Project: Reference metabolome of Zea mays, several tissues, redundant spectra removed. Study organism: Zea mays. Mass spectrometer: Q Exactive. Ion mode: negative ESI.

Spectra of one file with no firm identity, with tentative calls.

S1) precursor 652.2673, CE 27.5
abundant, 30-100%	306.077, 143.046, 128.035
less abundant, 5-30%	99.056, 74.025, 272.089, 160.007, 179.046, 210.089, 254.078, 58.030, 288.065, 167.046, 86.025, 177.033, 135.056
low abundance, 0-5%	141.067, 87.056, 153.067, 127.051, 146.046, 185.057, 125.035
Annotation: Low-mass fragments fit 143.046 C5H7N2O3-, 128.035 C5H6NO3-, 99.056 C4H7N2O-, 86.025 C3H4NO2-, 74.025 C2H4NO2-, 58.030 C2H4NO-. Commonly read as 74.025 (glycinate), though other structures fit.

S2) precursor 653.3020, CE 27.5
abundant, 30-100%	78.959 [O3P-], 653.302 [C33H51O9P2- precursor]
less abundant, 5-30%	447.134 [C19H29O8P2-], 149.001 [C4H6O4P-]
low abundance, 0-5%	285.126 [C14H22O4P-], 205.160, 355.168
Annotation: Tentative composition C33H51O9P2-. (p = 0.64)

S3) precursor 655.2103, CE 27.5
abundant, 30-100%	59.014 [C2H3O2-], 71.014 [C3H3O2-], 89.024 [C3H5O3-], 101.024 [C4H5O3-], 655.211 [C26H39O19- precursor], 179.056 [C6H11O6-], 125.024 [C6H5O3-], 113.024 [C5H5O3-], 153.019 [C7H5O4-]
less abundant, 5-30%	119.035 [C4H7O4-], 139.003, 221.067 [C8H13O7-], 85.029 [C4H5O2-], 161.046 [C6H9O5-], 154.027 [C7H6O4-•], 73.030 [C3H5O2-], 87.009 [C3H3O3-], 383.118 [C14H23O12-], 131.036, 96.960, 152.012, 168.043, 83.014 [C4H3O2-], 111.009 [C5H3O3-], 58.006, 167.035 [C8H7O4-]
low abundance, 0-5%	485.152 [C18H29O15- (C8H10O4 lost)], 97.030 [C5H5O2-]
Annotation: Tentative composition C26H39O19-. (p = 0.83)
